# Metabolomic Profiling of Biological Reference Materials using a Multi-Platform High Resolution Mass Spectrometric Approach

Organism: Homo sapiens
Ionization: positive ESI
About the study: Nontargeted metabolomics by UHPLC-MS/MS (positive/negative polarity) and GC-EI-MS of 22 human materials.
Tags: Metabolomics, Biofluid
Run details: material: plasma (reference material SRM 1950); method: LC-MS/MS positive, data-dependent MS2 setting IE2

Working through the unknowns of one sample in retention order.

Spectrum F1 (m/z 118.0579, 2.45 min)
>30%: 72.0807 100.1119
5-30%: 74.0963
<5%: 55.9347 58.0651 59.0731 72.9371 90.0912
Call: Formula: undetermined. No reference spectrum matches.

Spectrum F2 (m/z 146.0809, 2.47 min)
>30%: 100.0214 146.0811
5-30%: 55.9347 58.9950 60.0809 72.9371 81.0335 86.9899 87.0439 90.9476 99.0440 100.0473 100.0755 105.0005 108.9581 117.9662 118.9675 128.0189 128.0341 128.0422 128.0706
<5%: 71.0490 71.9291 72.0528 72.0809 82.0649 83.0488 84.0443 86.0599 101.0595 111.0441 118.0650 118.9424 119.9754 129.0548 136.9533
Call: Ion C6H12NO3+, likely [M+H]+ of C6H11NO3; structure open. Much of the strong signal is not assigned to this ion.

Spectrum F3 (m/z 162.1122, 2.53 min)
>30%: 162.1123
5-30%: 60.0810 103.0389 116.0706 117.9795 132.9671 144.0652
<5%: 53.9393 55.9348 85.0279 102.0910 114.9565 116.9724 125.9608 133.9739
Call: Ion formula C7H16NO3+; adduct and structure open.

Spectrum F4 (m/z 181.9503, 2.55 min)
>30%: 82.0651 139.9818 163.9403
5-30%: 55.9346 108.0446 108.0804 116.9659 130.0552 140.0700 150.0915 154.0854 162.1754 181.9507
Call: Mass differences fit H2O to 163.9403. Formula: undetermined. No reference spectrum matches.

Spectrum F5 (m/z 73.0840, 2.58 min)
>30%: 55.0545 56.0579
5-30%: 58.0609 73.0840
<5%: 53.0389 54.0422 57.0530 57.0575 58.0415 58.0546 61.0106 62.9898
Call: Ion formula C4H10N+; adduct and structure open. The selected precursor is its M+1 isotope peak. (p = 0.98)

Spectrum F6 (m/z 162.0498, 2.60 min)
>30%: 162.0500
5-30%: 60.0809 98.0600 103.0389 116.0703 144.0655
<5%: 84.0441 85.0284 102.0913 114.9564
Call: Fragments with one fitting formula: 84.0441 C4H6NO+. Formula: undetermined. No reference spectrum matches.

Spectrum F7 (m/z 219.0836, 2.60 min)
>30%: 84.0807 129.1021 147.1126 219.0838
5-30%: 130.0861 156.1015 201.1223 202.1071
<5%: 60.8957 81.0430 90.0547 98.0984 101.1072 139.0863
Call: Fragments with one fitting formula: 84.0807 C5H10N+. Formula: undetermined. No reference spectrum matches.

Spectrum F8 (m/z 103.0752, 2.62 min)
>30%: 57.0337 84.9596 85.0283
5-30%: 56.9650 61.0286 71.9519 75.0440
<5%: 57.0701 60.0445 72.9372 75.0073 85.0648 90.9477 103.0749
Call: Ion C5H11O2+, likely [M+H]+ of C5H10O2; structure open.

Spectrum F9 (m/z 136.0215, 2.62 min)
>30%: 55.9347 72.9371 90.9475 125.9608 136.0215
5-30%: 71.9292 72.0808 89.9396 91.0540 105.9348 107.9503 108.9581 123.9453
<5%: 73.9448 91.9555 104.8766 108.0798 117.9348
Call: Reads as inorganic or metal-containing ion. (p = 0.80)

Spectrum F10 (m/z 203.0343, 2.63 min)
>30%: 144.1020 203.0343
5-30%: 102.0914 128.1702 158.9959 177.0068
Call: Ion formula C6H12NaO4S+; adduct and structure open. Another ion of the same compound would help confirm this.

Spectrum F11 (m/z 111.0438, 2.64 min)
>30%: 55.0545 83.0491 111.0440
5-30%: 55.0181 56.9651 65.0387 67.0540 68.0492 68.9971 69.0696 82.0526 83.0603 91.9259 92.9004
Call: Ion C6H7O2+, likely [M+H]+ of C6H6O2; structure open. (p = 0.80).
Candidates, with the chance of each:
- Hydroquinone, Oc1ccc(O)cc1 as [M+H]+: 0.22
- 6-hydroxyhex-4-ynoic acid, O=C(O)CCC#CCO as [M+H-H2O]+: 0.04
- not listed: 0.74
Peak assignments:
- 111.0440 C6H7O2+ precursor
- 83.0491 C5H7O+ (loss of CO)
- 68.9971 C3HO2+ (loss of C3H6)
- 67.0540 C5H7+ (loss of CO2)
- 65.0387 C5H5+ (loss of CH2O2)
- 55.0545 C4H7+ (loss of C2O2)
- 55.0181 C3H3O+ (loss of C3H4O)

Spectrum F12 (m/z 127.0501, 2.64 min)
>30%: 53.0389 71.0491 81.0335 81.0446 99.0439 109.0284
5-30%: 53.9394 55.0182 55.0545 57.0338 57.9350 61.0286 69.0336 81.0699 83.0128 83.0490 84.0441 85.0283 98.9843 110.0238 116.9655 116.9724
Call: Ion C5H7N2O2+, likely [M+H]+ of C5H6N2O2; structure open.

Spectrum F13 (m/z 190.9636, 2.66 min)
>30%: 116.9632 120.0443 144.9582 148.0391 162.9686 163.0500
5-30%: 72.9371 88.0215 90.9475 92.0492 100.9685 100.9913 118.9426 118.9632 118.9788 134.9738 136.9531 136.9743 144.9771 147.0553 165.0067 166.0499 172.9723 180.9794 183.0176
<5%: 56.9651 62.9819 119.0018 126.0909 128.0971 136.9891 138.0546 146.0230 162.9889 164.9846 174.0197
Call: Mass differences fit CO to 162.9686, CH2O2 to 144.9582, C2H2O3 to 116.9632. Formula: undetermined. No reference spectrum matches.

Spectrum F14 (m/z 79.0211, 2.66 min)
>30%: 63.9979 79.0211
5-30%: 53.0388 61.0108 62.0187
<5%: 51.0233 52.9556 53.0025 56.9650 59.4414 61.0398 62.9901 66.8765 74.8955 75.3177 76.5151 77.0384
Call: [M+H]+ of C2H6OS, probably Dimethyl sulfoxide, C[S+](C)[O-]. (p = 0.76).
Candidates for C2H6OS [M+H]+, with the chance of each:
- Dimethyl sulfoxide, C[S+](C)[O-]: 0.76
- not listed: 0.24
Peak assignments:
- 79.0211 C2H7OS+ precursor
- 61.0108 C2H5S+ (loss of H2O)

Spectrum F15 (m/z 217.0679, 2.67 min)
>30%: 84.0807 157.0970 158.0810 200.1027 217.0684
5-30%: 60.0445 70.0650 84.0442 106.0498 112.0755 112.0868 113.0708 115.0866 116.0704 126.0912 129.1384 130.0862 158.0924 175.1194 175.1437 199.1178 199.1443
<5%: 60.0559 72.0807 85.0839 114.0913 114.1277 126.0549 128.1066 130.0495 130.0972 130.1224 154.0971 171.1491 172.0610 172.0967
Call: Fragments with one fitting formula: 113.0708 C5H9N2O+, 112.0755 C6H10NO+, 106.0498 C3H8NO3+, 84.0442 C4H6NO+, 70.0650 C4H8N+, 60.0445 C2H6NO+. Formula: undetermined. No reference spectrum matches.

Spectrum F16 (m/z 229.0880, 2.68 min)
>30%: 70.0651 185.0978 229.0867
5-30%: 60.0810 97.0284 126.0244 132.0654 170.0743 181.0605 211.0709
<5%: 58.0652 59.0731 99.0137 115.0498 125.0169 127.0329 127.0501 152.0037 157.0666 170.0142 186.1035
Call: Mass differences fit CO2 to 185.0978. Fragments with one fitting formula: 97.0284 C5H5O2+. Formula: undetermined. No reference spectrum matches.
